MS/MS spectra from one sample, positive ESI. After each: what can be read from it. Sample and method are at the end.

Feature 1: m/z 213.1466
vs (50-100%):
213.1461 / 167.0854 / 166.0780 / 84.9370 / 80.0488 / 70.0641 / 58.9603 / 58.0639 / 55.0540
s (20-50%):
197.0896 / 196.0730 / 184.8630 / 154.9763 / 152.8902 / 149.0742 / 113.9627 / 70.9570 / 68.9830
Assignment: By mass alone: 55.0540 C4H7+. Formula: undetermined. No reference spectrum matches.

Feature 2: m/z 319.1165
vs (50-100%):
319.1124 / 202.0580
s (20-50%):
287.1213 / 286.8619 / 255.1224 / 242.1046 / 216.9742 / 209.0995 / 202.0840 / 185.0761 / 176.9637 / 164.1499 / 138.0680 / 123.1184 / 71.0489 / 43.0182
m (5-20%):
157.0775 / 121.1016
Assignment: By mass alone: 121.1016 C9H13+, 71.0489 C4H7O+, 43.0182 C2H3O+. Formula: undetermined. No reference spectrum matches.

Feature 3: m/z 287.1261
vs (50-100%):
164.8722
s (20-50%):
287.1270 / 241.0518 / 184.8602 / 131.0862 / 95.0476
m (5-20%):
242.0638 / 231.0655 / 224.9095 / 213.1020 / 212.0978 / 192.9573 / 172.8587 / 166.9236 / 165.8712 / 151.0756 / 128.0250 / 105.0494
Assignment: Best ion formula, uncertain: C15H20NaO4+. Much of the strong signal is not assigned to this ion.

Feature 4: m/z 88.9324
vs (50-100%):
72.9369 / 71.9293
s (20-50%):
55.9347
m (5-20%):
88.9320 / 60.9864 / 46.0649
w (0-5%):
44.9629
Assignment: Likely inorganic or metal-containing ion. Confidence 0.80.

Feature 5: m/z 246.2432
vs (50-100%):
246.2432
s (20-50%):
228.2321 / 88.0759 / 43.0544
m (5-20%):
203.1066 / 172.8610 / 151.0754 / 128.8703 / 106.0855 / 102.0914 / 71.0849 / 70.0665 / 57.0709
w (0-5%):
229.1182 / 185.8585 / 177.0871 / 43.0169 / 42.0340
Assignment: Precursor loses H2O to 228.2321. Ranked ion formulas (unconfirmed): C14H32NO2+, score 0.77. The first would be C14H31NO2 as [M+H]+. Under C14H32NO2+: main product ions: 228.2321 C14H30NO+, 106.0855 C4H12NO2+, 102.0914 C5H12NO+, 88.0759 C4H10NO+, 71.0849 C5H11+, 43.0544 C3H7+, 43.0169 C2H3O+, 42.0340 C2H4N+. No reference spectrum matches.

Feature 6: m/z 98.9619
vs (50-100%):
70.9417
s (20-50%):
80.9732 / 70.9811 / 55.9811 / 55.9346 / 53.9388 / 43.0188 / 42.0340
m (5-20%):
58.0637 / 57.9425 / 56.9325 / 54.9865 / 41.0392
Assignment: Likely inorganic or metal-containing ion. Confidence 0.80.

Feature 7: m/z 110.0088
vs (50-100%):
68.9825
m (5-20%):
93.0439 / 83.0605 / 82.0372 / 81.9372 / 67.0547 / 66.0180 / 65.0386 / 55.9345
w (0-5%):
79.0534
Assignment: Likely inorganic or metal-containing ion. Confidence 0.80.

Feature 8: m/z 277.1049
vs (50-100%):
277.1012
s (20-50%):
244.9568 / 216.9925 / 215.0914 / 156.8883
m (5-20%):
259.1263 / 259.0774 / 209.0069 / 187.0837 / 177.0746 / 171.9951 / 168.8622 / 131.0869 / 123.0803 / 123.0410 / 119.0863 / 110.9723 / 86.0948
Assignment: Best ion formula, uncertain: C10H17N2O7+. The call may need more than this one scan.

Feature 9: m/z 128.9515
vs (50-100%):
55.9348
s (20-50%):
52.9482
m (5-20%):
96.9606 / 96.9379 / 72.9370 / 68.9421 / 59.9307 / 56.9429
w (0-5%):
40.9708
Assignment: Likely inorganic or metal-containing ion. Confidence 0.80.

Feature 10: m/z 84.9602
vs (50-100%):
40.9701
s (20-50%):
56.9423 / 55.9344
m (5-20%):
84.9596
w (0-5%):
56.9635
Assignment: Likely inorganic or metal-containing ion. Confidence 0.80.

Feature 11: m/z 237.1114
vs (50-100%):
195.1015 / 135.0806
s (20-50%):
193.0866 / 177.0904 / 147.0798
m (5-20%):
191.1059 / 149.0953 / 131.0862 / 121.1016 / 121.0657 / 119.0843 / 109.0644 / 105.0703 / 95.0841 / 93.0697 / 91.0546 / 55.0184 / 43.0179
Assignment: Precursor loses CH2O2 to 191.1059, C2H4O2 to 177.0904. By mass alone: 147.0798 C10H11O+, 135.0806 C9H11O+, 121.1016 C9H13+, 109.0644 C7H9O+, 105.0703 C8H9+, 93.0697 C7H9+, 91.0546 C7H7+, 43.0179 C2H3O+. Formula: undetermined. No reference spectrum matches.

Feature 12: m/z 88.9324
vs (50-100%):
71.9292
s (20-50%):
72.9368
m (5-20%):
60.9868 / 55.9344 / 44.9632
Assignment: Likely inorganic or metal-containing ion. Confidence 0.80.

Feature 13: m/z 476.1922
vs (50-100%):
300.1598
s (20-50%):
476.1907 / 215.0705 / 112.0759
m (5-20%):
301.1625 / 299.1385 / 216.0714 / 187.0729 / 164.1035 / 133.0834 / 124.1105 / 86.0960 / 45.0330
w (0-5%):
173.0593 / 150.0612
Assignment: Ion C24H30NO9+, likely [M+H]+ of C24H29NO9; structure open. Confidence 0.81.
Fragment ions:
- 45.0330: C2H5O+
- 86.0960: C5H12N+
- 112.0759: C6H10NO+
- 173.0593: C11H9O2+
- 215.0705: C13H11O3+
- 300.1598: C18H22NO3+
- 476.1907: C24H30NO9+ precursor

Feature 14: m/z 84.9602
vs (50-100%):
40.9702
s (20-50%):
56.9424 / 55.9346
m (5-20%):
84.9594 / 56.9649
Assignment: Likely inorganic or metal-containing ion. Confidence 0.80.

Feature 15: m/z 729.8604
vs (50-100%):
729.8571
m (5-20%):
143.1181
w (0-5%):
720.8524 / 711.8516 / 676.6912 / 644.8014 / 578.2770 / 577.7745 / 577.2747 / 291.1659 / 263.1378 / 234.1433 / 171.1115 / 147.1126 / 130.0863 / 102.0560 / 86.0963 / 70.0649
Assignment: By mass alone: 147.1126 C6H15N2O2+, 143.1181 C7H15N2O+, 130.0863 C6H12NO2+, 86.0963 C5H12N+, 70.0649 C4H8N+. Formula: undetermined. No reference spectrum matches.

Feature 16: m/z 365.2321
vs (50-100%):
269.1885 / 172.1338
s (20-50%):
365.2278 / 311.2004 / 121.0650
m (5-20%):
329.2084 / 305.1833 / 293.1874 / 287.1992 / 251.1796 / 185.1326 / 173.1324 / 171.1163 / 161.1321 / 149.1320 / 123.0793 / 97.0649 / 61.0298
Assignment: Best ion formula, uncertain: C21H33O5+.

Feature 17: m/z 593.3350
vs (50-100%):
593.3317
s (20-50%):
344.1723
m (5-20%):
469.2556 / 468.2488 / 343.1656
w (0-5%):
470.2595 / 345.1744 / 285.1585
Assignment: Ion C33H45N4O6+, likely [M+H]+ of C33H44N4O6; structure open. Likely class: Tetrapyrroles and derivatives. Confidence 0.73.
Candidates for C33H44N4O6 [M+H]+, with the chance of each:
- CCC1=C(C)C(Cc2[nH]c(C=C3N=C(CC4NC(=O)C(C)C4CC)C(C)=C3CCC(=O)O)c(CCC(=O)O)c2C)NC1=O (in silico) 0.16
- none of these 0.84
Fragment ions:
- 285.1585: C17H21N2O2+
- 343.1656: C19H23N2O4+
- 344.1723: C19H24N2O4+•
- 468.2488: C26H34N3O5+
- 469.2556: C26H35N3O5+•
- 593.3317: C33H45N4O6+ precursor

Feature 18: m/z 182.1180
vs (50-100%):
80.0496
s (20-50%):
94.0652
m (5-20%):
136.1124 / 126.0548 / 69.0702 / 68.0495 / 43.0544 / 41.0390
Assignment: Tentatively 4-methyl-2-(1h-pyrrol-1-yl)pentanoic acid, CC(C)CC(C(=O)O)n1cccc1 (C10H15NO2, [M+H]+). Likely class: Carboxylic acids and derivatives. Confidence 0.70.
Candidates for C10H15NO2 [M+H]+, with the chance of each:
- 4-methyl-2-(1h-pyrrol-1-yl)pentanoic acid, CC(C)CC(C(=O)O)n1cccc1 0.70
- 3-methyl-2-(pyrrol-1-ylmethyl)butanoic acid, CC(C)C(Cn1cccc1)C(=O)O 0.03
- none of these 0.27
Fragment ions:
- 41.0390: C3H5+
- 43.0544: C3H7+
- 68.0495: C4H6N+
- 69.0702: C5H9+
- 80.0496: C5H6N+
- 94.0652: C6H8N+
- 126.0548: C6H8NO2+
- 136.1124: C9H14N+

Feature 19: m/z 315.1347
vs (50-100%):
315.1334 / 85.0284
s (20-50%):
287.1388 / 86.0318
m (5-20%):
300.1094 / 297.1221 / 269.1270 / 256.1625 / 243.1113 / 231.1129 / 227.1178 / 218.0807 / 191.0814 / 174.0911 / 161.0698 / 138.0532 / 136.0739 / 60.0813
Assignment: Precursor loses CO to 287.1388, CH2O2 to 269.1270. By mass alone: 85.0284 C4H5O2+. Formula: undetermined. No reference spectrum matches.

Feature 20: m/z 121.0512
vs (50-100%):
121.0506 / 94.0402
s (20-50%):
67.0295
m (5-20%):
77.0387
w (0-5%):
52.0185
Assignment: Likely Purine, c1ncc2nc[nH]c2n1 (C5H4N4, [M+H]+). Confidence 0.86.
Candidates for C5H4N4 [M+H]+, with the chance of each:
- Purine, c1ncc2nc[nH]c2n1 0.86
- none of these 0.14
Fragment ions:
- 52.0185: C3H2N+
- 67.0295: C3H3N2+
- 94.0402: C4H4N3+
- 121.0506: C5H5N4+ precursor

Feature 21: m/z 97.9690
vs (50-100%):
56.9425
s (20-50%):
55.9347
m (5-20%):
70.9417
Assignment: Likely inorganic or metal-containing ion. Confidence 0.80.

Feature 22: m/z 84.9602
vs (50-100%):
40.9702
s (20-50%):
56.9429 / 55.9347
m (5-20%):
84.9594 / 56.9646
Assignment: Likely inorganic or metal-containing ion. Confidence 0.80.

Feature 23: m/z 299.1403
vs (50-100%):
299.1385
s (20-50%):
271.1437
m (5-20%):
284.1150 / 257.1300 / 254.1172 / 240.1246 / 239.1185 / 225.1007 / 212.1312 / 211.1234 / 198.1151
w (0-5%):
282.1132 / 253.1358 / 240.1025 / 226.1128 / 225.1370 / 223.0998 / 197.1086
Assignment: Precursor loses CO to 271.1437, CH3NO to 254.1172, C2H4O2 to 239.1185. Ranked ion formulas (unconfirmed): C17H19N2O3+, score 0.97. The first would be C17H18N2O3 as [M+H]+. Under C17H19N2O3+: fragment formulas: 282.1132 C17H16NO3+, 271.1437 C16H19N2O2+, 254.1172 C16H16NO2+, 240.1025 C15H14NO2+, 239.1185 C15H15N2O+, 211.1234 C14H15N2+. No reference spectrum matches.

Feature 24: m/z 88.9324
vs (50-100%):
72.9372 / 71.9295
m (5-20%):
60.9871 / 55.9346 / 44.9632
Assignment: Likely inorganic or metal-containing ion. Confidence 0.80.

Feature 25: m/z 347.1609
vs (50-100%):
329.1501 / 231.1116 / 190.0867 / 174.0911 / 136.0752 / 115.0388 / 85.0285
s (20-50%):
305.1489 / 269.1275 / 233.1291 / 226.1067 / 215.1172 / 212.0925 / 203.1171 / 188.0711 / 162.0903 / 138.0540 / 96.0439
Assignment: Ion C18H23N2O5+, likely [M+H]+ of C18H22N2O5; structure open. Confidence 0.86.
Fragment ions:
- 85.0285: C4H5O2+
- 96.0439: C5H6NO+
- 115.0388: C5H7O3+
- 136.0752: C8H10NO+
- 138.0540: C7H8NO2+
- 162.0903: C10H12NO+
- 174.0911: C11H12NO+
- 188.0711: C11H10NO2+
- 190.0867: C11H12NO2+
- 203.1171: C12H15N2O+
- 212.0925: C10H14NO4+
- 215.1172: C13H15N2O+
- 226.1067: C11H16NO4+
- 231.1116: C13H15N2O2+
- 233.1291: C13H17N2O2+
- 269.1275: C16H17N2O2+
- 305.1489: C16H21N2O4+
- 329.1501: C18H21N2O4+

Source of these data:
Sample origin: Homo sapiens
Mass spectrometer: 6545 Q-TOF LC/MS
Dose: 50 uL injection
Title: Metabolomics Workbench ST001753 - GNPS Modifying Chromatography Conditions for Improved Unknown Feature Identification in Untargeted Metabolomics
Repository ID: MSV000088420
